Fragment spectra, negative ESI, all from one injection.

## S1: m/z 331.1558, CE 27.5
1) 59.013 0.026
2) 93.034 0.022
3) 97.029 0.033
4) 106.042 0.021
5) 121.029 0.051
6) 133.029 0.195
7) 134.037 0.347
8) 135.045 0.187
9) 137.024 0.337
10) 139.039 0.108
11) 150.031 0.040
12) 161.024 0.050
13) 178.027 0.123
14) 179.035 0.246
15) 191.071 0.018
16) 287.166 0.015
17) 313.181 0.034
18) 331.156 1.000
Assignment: Likely formula C19H24O5 ([M-H]-, ion C19H23O5-). (p = 0.83).
Annotated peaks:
- 134.037 C8H6O2-•
- 135.045 C8H7O2-
- 161.024 C9H5O3-
- 178.027 C9H6O4-•
- 179.035 C9H7O4-
- 191.071 C11H11O3-
- 287.166 C18H23O3- (loss of CO2)
- 331.156 precursor

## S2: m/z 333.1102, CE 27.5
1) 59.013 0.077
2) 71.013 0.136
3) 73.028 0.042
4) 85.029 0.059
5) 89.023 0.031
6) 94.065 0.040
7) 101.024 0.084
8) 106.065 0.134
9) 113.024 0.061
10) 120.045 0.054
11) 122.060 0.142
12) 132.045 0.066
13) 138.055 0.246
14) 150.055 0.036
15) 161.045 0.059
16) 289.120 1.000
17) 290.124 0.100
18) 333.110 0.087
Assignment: Neutral losses: CO2 to 289.120. Formula: undetermined. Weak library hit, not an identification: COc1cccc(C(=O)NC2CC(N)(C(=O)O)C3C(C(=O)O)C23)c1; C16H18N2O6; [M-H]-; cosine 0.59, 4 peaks.

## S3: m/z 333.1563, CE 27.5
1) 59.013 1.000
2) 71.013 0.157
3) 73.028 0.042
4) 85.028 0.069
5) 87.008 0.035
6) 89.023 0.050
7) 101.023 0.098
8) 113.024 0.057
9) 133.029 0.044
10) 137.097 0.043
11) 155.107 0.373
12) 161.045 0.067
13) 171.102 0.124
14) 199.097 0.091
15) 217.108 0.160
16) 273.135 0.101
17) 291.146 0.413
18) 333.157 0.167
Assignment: Best ion formula, uncertain: C15H25O8-. This spectrum alone may not be enough to confirm it. (p = 0.53).
Annotated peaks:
- 113.024 C5H5O3-
- 137.097 C9H13O-
- 155.107 C9H15O2-
- 161.045 C6H9O5-
- 171.102 C9H15O3-
- 199.097 C10H15O4-
- 217.108 C10H17O5-
- 273.135 C13H21O6- (loss of C2H4O2)
- 291.146 C13H23O7- (loss of C2H2O)
- 333.157 precursor

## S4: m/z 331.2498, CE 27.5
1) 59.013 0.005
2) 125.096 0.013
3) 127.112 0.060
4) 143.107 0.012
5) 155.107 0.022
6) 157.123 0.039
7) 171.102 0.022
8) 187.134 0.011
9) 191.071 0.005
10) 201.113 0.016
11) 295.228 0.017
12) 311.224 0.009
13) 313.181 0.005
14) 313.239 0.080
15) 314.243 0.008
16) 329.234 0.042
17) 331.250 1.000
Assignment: Neutral losses: H2O to 313.239, 2 H2O to 295.228. Formula: undetermined. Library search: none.

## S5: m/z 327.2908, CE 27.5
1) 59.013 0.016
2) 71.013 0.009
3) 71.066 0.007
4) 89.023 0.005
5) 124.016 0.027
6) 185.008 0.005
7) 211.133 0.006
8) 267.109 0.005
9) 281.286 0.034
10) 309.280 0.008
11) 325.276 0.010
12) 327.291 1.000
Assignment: Neutral losses: H2O to 309.280, CH2O2 to 281.286. Formula: undetermined. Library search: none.

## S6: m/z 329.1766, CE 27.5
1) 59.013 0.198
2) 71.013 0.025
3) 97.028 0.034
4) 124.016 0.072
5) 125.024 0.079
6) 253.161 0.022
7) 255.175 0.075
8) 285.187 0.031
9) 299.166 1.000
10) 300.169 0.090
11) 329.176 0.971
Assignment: Neutral losses: CH2O to 299.166. Formula candidates: C20H25O4- (42% of fragment height). The first would be C20H26O4 as [M-H]-. Assuming C20H25O4-: main product ions: 299.166 C19H23O3-, 255.175 C18H23O-, 125.024 C6H5O3-. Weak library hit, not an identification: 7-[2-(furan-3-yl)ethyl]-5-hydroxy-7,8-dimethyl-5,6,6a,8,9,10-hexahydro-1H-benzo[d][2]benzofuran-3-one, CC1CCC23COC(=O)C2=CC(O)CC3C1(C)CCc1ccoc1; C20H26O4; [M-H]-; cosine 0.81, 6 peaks.

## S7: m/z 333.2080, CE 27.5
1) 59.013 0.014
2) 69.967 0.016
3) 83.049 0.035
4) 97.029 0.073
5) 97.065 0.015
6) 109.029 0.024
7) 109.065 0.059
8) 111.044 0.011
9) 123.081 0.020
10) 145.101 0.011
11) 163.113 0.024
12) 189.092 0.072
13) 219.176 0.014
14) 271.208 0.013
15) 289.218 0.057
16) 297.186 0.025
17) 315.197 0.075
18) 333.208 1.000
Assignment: Ion formula C20H29O4-; adduct and structure open.

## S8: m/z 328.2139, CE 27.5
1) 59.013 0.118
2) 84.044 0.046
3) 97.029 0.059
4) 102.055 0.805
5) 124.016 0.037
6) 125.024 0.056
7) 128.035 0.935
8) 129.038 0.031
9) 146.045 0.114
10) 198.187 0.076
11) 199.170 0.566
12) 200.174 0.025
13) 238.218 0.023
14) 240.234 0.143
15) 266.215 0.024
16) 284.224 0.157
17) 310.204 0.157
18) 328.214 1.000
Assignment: Neutral losses: H2O to 310.204, CO2 to 284.224. Formula: undetermined. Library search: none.

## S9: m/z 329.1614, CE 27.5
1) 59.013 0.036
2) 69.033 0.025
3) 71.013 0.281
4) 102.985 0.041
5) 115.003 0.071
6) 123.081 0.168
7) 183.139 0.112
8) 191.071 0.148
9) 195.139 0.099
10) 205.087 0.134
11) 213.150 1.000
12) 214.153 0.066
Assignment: Formula candidates: C17H21N4O3- (84% of fragment height); C16H25O7- (27% of fragment height). The first would be C17H22N4O3 as [M-H]-. Assuming C17H21N4O3-: assigned ions: 205.087 C12H13O3-, 191.071 C11H11O3-. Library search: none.

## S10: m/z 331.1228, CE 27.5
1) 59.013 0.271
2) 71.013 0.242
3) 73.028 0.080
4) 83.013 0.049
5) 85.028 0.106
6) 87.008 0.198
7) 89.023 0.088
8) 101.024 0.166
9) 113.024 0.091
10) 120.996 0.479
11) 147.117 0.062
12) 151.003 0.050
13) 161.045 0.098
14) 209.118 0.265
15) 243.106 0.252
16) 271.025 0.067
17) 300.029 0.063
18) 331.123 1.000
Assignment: Best ion formula, uncertain: C15H23O6S-. This spectrum alone may not be enough to confirm it.

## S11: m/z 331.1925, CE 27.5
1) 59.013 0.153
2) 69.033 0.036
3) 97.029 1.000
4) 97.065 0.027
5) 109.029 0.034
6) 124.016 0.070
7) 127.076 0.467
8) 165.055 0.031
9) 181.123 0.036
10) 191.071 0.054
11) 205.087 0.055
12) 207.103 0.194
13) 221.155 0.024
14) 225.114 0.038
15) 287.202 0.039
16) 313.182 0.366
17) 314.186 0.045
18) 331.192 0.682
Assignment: Ion formula C20H27O4-; adduct and structure open.

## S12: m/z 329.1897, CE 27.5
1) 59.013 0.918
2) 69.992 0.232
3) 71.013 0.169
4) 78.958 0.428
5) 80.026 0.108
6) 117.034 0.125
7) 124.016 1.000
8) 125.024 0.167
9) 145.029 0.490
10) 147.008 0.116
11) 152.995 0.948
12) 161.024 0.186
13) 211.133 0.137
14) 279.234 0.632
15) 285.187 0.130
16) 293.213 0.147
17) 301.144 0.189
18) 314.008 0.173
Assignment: Neutral losses: HCl to 293.213. Low-mass fragments fit 80.026 C3H2N3-. Formula: undetermined. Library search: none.

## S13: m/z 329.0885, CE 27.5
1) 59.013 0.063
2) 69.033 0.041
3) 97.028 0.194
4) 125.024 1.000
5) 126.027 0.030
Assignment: Formula candidates: C15H13N4O5- (92% of fragment height). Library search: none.

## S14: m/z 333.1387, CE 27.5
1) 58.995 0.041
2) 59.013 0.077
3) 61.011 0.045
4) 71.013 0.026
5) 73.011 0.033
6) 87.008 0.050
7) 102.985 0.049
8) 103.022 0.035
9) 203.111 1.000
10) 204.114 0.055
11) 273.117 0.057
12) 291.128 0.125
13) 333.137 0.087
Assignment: Neutral losses: C2H2O to 291.128. Formula candidates: C16H21N4O2S- (69% of fragment height). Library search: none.

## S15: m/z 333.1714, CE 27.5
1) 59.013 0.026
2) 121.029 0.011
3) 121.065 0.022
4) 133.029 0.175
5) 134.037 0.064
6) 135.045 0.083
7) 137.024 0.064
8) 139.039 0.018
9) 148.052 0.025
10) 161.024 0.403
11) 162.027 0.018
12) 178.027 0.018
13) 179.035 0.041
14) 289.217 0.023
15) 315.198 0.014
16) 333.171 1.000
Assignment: Best ion formula, uncertain: C19H25O5-. (p = 0.61).
Annotated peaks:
- 134.037 C8H6O2-•
- 135.045 C8H7O2-
- 161.024 C9H5O3-
- 179.035 C9H7O4-
- 333.171 precursor

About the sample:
Study organism: Solidago canadensis
Acquired on: Q Exactive
Project: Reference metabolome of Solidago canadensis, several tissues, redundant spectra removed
